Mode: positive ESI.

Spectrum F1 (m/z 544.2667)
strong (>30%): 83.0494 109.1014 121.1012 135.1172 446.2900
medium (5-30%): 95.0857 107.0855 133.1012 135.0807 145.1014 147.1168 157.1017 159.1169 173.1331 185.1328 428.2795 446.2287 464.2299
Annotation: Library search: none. No confident formula. Small ions: 173.1331 C13H17+, 159.1169 C12H15+, 147.1168 C11H15+, 135.1172 C10H15+, 135.0807 C9H11O+, 121.1012 C9H13+, 109.1014 C8H13+, 107.0855 C8H11+, 95.0857 C7H11+, 83.0494 C5H7O+. Eluted at 7.6 min.

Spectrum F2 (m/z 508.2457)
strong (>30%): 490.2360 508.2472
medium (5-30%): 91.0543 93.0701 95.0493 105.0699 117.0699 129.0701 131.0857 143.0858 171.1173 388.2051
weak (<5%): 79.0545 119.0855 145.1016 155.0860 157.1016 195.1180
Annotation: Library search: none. No confident formula. Small ions: 171.1173 C13H15+, 143.0858 C11H11+, 131.0857 C10H11+, 129.0701 C10H9+, 117.0699 C9H9+, 105.0699 C8H9+, 95.0493 C6H7O+, 93.0701 C7H9+, 91.0543 C7H7+. Eluted at 7.2 min.

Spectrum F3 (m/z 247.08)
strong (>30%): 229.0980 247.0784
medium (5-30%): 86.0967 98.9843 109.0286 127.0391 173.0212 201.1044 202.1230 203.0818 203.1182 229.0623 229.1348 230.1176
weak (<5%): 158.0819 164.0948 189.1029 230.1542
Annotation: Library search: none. No confident formula. Small ions: 127.0391 C6H7O3+, 109.0286 C6H5O2+. Eluted at 0.7 min.

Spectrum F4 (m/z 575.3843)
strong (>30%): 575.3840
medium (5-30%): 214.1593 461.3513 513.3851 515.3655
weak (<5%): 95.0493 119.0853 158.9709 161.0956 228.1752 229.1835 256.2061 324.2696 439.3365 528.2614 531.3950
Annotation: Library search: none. No confident formula. Small ions: 95.0493 C6H7O+. Eluted at 9.0 min.

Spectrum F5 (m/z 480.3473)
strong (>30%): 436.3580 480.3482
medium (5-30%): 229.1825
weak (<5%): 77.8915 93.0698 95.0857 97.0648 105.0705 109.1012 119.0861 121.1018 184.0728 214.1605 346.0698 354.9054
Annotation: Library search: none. No confident formula. Small ions: 109.1012 C8H13+. Eluted at 9.4 min.

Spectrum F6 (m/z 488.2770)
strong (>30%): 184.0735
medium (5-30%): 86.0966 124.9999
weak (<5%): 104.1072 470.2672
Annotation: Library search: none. No confident formula. Small ions: 86.0966 C5H12N+. Eluted at 8.5 min.

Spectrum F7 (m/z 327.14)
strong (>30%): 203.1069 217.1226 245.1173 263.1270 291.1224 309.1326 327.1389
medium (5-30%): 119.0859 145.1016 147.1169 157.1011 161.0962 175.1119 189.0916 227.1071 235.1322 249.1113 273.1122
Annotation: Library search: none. No confident formula. Small ions: 147.1169 C11H15+, 119.0859 C9H11+. Eluted at 4.7 min.

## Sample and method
Source given for the study: environmental samples
Mass spectrometer: Q Exactive
Extract: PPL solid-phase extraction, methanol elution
Latitude and longitude as deposited: 34.85 N, 121.47 W
Method: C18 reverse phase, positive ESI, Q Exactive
Material: seawater dissolved organic matter
Title: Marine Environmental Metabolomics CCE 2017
